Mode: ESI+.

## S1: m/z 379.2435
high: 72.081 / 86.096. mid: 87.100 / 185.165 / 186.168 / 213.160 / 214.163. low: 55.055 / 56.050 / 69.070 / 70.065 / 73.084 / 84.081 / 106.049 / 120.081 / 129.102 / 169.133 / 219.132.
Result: By mass alone: 120.081 C8H10N+, 86.096 C5H12N+, 72.081 C4H10N+, 70.065 C4H8N+, 69.070 C5H9+. Eluted at 255 s.

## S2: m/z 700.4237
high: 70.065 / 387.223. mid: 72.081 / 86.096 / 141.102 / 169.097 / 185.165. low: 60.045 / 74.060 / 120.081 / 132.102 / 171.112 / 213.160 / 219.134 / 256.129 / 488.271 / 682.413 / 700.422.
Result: Ion C32H58N7O10+, likely [2M+NH4]+ of C16H27N3O5; structure open. This ion alone may not settle the call. Eluted at 256 s.

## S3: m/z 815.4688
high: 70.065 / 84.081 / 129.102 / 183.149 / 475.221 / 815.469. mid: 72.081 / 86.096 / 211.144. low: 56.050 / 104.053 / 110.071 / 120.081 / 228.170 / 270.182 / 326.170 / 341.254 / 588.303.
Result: By mass alone: 129.102 C6H13N2O+, 86.096 C5H12N+, 84.081 C5H10N+, 72.081 C4H10N+, 70.065 C4H8N+. Eluted at 256 s.

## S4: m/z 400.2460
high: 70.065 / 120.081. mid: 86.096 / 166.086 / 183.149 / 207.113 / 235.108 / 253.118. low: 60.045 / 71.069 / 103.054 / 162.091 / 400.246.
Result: By mass alone: 166.086 C9H12NO2+, 120.081 C8H10N+, 86.096 C5H12N+, 70.065 C4H8N+, 60.045 C2H6NO+. Candidate ion formulas, none certain: C17H39NO7P+ (score 0.37, explains 58%). Eluted at 256 s.

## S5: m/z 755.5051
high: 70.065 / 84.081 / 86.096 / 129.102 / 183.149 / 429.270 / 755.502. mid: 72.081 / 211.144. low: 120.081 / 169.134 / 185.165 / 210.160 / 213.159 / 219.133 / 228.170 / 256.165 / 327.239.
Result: By mass alone: 129.102 C6H13N2O+, 86.096 C5H12N+, 84.081 C5H10N+, 72.081 C4H10N+, 70.065 C4H8N+. Eluted at 257 s.

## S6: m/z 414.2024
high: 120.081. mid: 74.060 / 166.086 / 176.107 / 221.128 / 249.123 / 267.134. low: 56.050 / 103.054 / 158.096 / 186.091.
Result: Likely Phe-Thr-Phe, CC(O)C(NC(=O)C(N)Cc1ccccc1)C(=O)NC(Cc1ccccc1)C(=O)O or a close isomer (C22H27N3O5, [M+H]+). Class: Polypeptides. Eluted at 257 s.
Chance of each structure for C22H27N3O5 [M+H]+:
74% Phe-Thr-Phe, CC(O)C(NC(=O)C(N)Cc1ccccc1)C(=O)NC(Cc1ccccc1)C(=O)O
26% none of these

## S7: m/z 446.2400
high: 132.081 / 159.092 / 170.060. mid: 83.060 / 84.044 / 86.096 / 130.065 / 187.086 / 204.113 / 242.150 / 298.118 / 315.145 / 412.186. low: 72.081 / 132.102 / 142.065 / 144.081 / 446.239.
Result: [M+H]+ of C22H31N5O5; a weak lead is CC(C)CC(NC(=O)C(CCC(N)=O)NC(=O)C(N)Cc1c[nH]c2ccccc12)C(=O)O or something close to it. Class: Carboxylic acids and derivatives. Eluted at 257 s.
Chance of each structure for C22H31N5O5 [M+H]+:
12% CC(C)CC(NC(=O)C(CCC(N)=O)NC(=O)C(N)Cc1c[nH]c2ccccc12)C(=O)O
4% CCC(C)C(NC(=O)C(CCC(N)=O)NC(=O)C(N)Cc1c[nH]c2ccccc12)C(=O)O
84% none of these

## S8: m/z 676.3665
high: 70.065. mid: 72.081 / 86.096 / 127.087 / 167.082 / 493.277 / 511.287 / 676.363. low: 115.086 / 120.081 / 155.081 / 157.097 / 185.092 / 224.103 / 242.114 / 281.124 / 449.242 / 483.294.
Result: Tentative composition C32H50N7O9+. Eluted at 258 s.

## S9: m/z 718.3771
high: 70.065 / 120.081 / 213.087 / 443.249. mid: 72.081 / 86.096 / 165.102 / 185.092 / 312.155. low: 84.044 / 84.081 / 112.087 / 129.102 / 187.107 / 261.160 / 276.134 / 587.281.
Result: Ion C34H52N7O10+, likely [M+H]+ of C34H51N7O10; structure open. Eluted at 258 s.

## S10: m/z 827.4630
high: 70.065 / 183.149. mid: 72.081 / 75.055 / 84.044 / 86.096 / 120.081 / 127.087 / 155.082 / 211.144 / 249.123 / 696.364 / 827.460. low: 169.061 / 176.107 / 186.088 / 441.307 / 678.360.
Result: By mass alone: 155.082 C7H11N2O2+, 127.087 C6H11N2O+, 120.081 C8H10N+, 86.096 C5H12N+, 70.065 C4H8N+. Eluted at 259 s.

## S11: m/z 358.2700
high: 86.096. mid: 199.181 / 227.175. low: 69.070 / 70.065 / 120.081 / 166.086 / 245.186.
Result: Ion C18H36N3O4+, likely [M+H]+ of C18H35N3O4; structure open. Eluted at 259 s.
Chance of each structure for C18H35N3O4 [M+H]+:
15% Leu-leu-leu, CC(C)CC(N)C(=O)NC(CC(C)C)C(=O)NC(CC(C)C)C(=O)O
4% Ile-Ile-Ile, CCC(C)C(N)C(=O)NC(C(=O)NC(C(=O)O)C(C)CC)C(C)CC
81% none of these

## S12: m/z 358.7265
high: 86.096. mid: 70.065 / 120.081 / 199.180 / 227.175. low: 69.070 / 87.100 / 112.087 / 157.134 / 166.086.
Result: By mass alone: 120.081 C8H10N+, 86.096 C5H12N+, 70.065 C4H8N+, 69.070 C5H9+. Eluted at 259 s.

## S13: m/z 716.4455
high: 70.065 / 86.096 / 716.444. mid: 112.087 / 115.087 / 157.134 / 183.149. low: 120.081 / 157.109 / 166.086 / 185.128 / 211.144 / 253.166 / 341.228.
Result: Tentative composition C35H58N9O7+. Eluted at 259 s.
Chance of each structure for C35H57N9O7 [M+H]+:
5% CC(C)CC(N)C(=O)N1CCCC1C(=O)NC(CCCNC(=N)N)C(=O)NC(CC(C)C)C(=O)NC(C)C(=O)NC(Cc1ccccc1)C(=O)O (in silico)
4% CC(C)CC(N)C(=O)NC(C)C(=O)NC(CCCNC(=N)N)C(=O)N1CCCC1C(=O)NC(CC(C)C)C(=O)NC(Cc1ccccc1)C(=O)O (in silico)
4% CC(C)CC(NC(=O)C1CCCN1C(=O)C(CC(C)C)NC(=O)C(N)Cc1ccccc1)C(=O)NC(C)C(=O)NC(CCCN=C(N)N)C(=O)O
3% CCC(C)C(NC(=O)C(N)Cc1ccccc1)C(=O)N1CCCC1C(=O)NC(CC(C)C)C(=O)NC(C)C(=O)NC(CCCN=C(N)N)C(=O)O
84% none of these

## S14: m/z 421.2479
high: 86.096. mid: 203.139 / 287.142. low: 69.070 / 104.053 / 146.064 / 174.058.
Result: By mass alone: 86.096 C5H12N+. Candidate ion formulas, none certain: C18H37N4O5S+ (score 0.08, explains 100%). Eluted at 260 s.

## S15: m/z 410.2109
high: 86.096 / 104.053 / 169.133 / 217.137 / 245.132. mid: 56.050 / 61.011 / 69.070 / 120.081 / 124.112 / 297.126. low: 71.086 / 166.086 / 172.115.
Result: [M+H]+ of C20H31N3O4S; a weak lead is Ile-Met-Phe, CCC(C)C(N)C(=O)NC(CCSC)C(=O)NC(Cc1ccccc1)C(=O)O or something close to it. Class: Polypeptides. Eluted at 260 s.
Chance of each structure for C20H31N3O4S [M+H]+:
12% Ile-Met-Phe, CCC(C)C(N)C(=O)NC(CCSC)C(=O)NC(Cc1ccccc1)C(=O)O
7% Leu-Met-Phe, CSCCC(NC(=O)C(N)CC(C)C)C(=O)NC(Cc1ccccc1)C(=O)O
81% none of these

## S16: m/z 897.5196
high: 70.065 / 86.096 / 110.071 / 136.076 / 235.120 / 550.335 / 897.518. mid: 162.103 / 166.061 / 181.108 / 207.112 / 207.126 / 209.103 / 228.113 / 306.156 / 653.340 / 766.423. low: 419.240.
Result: By mass alone: 162.103 C9H12N3+, 136.076 C8H10NO+, 110.071 C5H8N3+, 86.096 C5H12N+, 70.065 C4H8N+. Eluted at 261 s.

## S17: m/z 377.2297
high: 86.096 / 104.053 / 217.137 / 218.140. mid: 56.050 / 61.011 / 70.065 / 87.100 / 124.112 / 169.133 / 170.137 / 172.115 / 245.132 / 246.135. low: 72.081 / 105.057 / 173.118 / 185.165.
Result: By mass alone: 169.133 C9H17N2O+, 124.112 C8H14N+, 86.096 C5H12N+, 70.065 C4H8N+, 56.050 C3H6N+. Eluted at 261 s.

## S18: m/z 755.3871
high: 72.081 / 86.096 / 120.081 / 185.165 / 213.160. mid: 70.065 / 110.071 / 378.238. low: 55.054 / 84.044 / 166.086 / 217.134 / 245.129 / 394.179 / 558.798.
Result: By mass alone: 120.081 C8H10N+, 110.071 C5H8N3+, 86.096 C5H12N+, 72.081 C4H10N+, 70.065 C4H8N+. Eluted at 261 s.

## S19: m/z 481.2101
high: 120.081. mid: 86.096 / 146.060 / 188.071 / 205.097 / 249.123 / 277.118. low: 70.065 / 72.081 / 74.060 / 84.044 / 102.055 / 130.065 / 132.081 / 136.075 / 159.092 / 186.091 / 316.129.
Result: [M+H]+ of C25H28N4O6; a weak lead is NC(Cc1ccccc1)C(=O)NC(CCC(=O)O)C(=O)NC(Cc1c[nH]c2ccccc12)C(=O)O or something close to it. Eluted at 262 s.
Chance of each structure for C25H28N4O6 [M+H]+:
40% NC(Cc1ccccc1)C(=O)NC(CCC(=O)O)C(=O)NC(Cc1c[nH]c2ccccc12)C(=O)O
6% NC(CCC(=O)O)C(=O)NC(Cc1ccccc1)C(=O)NC(Cc1c[nH]c2ccccc12)C(=O)O
54% none of these

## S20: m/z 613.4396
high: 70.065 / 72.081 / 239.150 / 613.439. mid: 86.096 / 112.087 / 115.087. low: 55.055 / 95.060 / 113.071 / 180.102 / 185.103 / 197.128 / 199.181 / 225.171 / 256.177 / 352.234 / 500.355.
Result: By mass alone: 115.087 C5H11N2O+, 112.087 C5H10N3+, 86.096 C5H12N+, 72.081 C4H10N+, 70.065 C4H8N+. Eluted at 262 s.

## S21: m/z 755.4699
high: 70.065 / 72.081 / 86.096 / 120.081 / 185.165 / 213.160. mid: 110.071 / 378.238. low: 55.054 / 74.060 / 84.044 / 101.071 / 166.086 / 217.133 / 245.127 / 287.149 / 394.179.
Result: Tentative composition C40H63N6O8+. Eluted at 262 s.

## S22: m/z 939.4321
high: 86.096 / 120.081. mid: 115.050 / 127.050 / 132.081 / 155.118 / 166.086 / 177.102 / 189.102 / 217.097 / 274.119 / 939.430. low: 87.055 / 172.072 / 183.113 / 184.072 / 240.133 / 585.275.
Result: By mass alone: 166.086 C9H12NO2+, 127.050 C5H7N2O2+, 120.081 C8H10N+, 115.050 C4H7N2O2+, 86.096 C5H12N+. Eluted at 262 s.

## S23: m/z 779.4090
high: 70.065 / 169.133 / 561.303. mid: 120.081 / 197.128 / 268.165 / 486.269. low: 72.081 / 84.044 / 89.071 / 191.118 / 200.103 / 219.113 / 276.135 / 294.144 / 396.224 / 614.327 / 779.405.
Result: Tentative composition C37H56N8NaO9+. This ion alone may not settle the call. Eluted at 263 s.

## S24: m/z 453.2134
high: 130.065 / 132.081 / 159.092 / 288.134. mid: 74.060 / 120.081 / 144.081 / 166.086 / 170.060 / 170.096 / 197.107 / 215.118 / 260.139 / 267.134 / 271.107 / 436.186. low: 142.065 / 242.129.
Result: Mass differences fit NH3 to 436.186. Likely CC(O)C(NC(=O)C(N)Cc1c[nH]c2ccccc12)C(=O)NC(Cc1ccccc1)C(=O)O or a close isomer (C24H28N4O5, [M+H]+). Class: Polypeptides. Eluted at 263 s.
Chance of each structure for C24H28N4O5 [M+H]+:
74% CC(O)C(NC(=O)C(N)Cc1c[nH]c2ccccc12)C(=O)NC(Cc1ccccc1)C(=O)O
26% none of these

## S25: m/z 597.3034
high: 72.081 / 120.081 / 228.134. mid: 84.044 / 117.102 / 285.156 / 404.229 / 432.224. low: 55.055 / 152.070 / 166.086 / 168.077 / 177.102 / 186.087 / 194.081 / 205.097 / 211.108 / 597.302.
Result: Tentative composition C30H41N6O7+. Eluted at 264 s.

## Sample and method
Species: Homo sapiens
Instrument: Q Exactive
Run details: treatment: after Trikafta; clinical group: cystic fibrosis
Title: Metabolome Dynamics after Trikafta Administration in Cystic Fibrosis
Tags: Cystic fibrosis, TRIKAFTA
Accession: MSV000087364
